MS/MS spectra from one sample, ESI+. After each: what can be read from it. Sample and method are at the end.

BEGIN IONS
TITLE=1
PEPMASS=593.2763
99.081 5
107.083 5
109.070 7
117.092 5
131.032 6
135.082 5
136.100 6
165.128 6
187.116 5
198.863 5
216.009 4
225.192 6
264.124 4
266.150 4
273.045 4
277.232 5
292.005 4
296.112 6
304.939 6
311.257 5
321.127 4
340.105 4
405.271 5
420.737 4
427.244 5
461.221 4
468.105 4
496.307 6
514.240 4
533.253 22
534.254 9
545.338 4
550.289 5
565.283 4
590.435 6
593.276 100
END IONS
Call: Mass differences fit CO to 565.283, C2H4O2 to 533.253. By mass alone: 117.092 C6H13O2+, 99.081 C6H11O+. Eluted at 457 s.

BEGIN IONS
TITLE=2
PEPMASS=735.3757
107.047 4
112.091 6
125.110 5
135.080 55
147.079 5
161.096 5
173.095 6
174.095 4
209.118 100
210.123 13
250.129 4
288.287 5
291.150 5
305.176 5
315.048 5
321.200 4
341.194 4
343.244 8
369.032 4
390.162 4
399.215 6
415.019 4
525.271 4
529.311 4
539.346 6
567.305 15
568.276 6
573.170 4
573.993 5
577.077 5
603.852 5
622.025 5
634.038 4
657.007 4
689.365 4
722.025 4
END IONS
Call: Best ion formula, uncertain: C42H55O11+. This scan alone may not settle the call. Eluted at 306 s.
Annotated peaks: 135.080 C9H11O+; 161.096 C11H13O+; 173.095 C12H13O+; 209.118 C12H17O3+; 305.176 C18H25O4+; 315.048 C16H11O7+; 341.194 C18H29O6+; 399.215 C24H31O5+; 525.271 C27H41O10+; 689.365 C41H53O9+ loss of CH2O2
Candidates for C42H54O11 [M+H]+, with the chance of each: CC(C)(c1ccc(OCC(O)CO)cc1)c1ccc(OCC(O)COC(CO)COc2ccc(C(C)(C)c3ccc(OCC(O)CO)cc3)cc2)cc1 0.10; none of these 0.90

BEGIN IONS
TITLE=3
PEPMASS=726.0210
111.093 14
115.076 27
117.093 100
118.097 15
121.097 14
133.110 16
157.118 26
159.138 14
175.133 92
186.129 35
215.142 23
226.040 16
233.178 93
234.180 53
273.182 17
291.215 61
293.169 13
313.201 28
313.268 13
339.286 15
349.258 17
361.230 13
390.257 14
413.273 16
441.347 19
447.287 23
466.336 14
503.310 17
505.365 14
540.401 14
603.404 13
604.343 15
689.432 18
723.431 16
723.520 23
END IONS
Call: By mass alone: 159.138 C9H19O2+, 115.076 C6H11O2+. Eluted at 502 s.

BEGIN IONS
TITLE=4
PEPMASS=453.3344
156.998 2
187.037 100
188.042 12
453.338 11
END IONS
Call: Best ion formula, uncertain: C28H46NaO3+. Another ion of the same compound would help confirm this. Eluted at 513 s.
Annotated peaks: 187.037 C9H8NaO3+; 453.338 C28H46NaO3+ (precursor)

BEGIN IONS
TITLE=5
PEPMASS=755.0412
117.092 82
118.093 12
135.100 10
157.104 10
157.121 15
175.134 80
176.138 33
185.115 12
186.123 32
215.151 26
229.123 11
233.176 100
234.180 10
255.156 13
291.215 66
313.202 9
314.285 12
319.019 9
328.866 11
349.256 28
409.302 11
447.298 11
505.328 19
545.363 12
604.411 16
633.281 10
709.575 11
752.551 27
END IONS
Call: By mass alone: 135.100 C6H15O3+, 117.092 C6H13O2+. Eluted at 513 s.

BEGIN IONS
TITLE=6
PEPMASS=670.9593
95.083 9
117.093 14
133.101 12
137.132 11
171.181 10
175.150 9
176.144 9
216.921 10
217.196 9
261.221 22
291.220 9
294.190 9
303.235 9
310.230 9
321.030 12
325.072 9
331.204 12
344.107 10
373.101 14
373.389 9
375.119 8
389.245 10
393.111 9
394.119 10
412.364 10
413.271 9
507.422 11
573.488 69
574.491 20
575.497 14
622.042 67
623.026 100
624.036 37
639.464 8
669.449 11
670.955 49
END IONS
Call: By mass alone: 137.132 C10H17+, 133.101 C10H13+. Eluted at 484 s.

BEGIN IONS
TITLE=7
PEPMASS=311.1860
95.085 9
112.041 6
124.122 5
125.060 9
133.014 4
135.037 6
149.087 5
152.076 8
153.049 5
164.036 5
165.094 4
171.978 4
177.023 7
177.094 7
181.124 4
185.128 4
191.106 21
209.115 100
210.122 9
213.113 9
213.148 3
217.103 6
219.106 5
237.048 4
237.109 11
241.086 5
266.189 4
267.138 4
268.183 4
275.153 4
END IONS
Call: Best ion formula, uncertain: C17H27O5+. The call may need more than this one scan. Much of the strong signal is not assigned to this ion. Eluted at 306 s.

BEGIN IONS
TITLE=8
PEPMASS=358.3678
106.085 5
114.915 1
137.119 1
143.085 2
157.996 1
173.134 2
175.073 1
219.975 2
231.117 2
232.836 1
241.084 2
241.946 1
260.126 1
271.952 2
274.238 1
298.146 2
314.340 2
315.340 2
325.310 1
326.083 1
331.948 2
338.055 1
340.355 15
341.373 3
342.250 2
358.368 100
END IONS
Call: The ion is C22H48NO2+. Eluted at 403 s.

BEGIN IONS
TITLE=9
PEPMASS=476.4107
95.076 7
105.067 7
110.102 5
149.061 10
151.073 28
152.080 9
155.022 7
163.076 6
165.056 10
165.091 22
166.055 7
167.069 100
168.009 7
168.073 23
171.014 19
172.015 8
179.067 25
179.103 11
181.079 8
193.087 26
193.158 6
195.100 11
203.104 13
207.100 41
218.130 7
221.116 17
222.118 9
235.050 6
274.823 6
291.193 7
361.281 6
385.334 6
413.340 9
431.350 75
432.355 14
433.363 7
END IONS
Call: Best ion formula, uncertain: C30H54NO3+. This scan alone may not settle the call. Eluted at 512 s.

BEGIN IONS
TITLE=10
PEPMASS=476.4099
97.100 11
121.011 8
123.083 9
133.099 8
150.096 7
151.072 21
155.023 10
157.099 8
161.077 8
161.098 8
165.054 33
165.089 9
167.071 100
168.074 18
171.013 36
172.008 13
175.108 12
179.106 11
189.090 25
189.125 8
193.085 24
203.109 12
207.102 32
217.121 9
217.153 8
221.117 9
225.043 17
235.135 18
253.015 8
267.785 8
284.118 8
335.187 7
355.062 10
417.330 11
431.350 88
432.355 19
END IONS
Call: Best ion formula, uncertain: C30H54NO3+. Eluted at 505 s.

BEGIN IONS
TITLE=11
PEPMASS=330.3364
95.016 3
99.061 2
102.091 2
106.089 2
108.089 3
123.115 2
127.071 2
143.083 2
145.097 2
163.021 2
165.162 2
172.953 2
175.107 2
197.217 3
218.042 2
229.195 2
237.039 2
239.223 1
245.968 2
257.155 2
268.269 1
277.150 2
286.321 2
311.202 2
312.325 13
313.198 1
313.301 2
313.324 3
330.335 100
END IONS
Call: The ion is C20H44NO2+. Eluted at 367 s.

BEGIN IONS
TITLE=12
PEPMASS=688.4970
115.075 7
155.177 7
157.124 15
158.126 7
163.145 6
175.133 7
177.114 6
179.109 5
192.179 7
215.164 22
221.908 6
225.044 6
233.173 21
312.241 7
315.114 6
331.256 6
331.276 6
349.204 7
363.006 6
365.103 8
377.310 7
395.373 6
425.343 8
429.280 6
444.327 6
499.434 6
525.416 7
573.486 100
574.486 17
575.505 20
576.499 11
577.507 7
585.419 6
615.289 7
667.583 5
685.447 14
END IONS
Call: By mass alone: 115.075 C6H11O2+. Eluted at 531 s.

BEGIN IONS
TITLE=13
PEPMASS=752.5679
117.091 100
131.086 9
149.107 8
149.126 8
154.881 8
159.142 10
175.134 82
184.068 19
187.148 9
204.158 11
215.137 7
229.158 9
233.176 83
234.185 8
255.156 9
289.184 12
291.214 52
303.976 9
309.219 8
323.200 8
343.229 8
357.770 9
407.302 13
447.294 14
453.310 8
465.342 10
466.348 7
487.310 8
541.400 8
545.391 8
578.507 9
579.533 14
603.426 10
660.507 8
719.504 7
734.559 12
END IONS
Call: Mass differences fit H2O to 734.559. By mass alone: 149.107 C9H13N2+, 131.086 C10H11+. Eluted at 512 s.

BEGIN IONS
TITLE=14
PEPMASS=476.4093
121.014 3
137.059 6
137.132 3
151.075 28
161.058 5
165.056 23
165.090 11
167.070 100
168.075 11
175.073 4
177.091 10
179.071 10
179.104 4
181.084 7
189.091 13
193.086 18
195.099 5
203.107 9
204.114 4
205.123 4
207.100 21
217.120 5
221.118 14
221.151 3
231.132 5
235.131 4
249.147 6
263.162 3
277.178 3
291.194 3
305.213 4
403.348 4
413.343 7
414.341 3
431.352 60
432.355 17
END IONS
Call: Best ion formula, uncertain: C30H54NO3+. This scan alone may not settle the call. Eluted at 518 s.
Annotated peaks: 137.059 C8H9O2+; 151.075 C9H11O2+; 167.070 C9H11O3+; 177.091 C11H13O2+; 179.071 C10H11O3+; 189.091 C12H13O2+; 193.086 C11H13O3+; 203.107 C13H15O2+; 205.123 C13H17O2+; 207.100 C12H15O3+; 221.118 C13H17O3+; 249.147 C15H21O3+; 413.343 C28H45O2+ loss of C2H9NO; 431.352 C28H47O3+ loss of C2H7N

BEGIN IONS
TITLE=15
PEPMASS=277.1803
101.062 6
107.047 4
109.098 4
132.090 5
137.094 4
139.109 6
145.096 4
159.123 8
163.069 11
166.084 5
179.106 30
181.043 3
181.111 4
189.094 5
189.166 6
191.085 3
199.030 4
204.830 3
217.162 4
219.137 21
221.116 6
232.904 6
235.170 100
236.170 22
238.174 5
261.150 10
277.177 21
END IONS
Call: Mass differences fit C2H2O to 235.170. Formula candidates: C17H25O3+, score 0.61. If C17H25O3+: fragments: 261.150 C16H21O3+, 235.170 C15H23O2+, 221.116 C13H17O3+, 219.137 C14H19O2+, 179.106 C11H15O2+. Eluted at 376 s.

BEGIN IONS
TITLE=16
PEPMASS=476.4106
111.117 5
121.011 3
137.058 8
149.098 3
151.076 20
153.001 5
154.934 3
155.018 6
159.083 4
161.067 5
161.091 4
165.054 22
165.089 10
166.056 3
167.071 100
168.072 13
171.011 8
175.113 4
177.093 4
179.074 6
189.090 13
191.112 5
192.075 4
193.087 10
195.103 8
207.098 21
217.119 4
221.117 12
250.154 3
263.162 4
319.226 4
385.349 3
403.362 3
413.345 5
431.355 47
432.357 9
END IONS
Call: Best ion formula, uncertain: C30H54NO3+. This scan alone may not settle the call. Eluted at 520 s.
Annotated peaks: 111.117 C8H15+; 151.076 C9H11O2+; 165.054 C9H9O3+; 167.071 C9H11O3+; 189.090 C12H13O2+; 221.117 C13H17O3+; 319.226 C20H31O3+

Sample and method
Mass spectrometer: maXis
Study design: Deconstruction of a lab-maintained Atta texana fungus garden into maple leaves, garden layers (top to bottom) and trash sections to map molecular changes as plant substrate is predigested. Extracts were profiled by LC-MS/MS.
This injection: method: maXis Q-TOF, C18, positive ESI; run type: blank
Project: 3DAtta texana fungus garden
Repository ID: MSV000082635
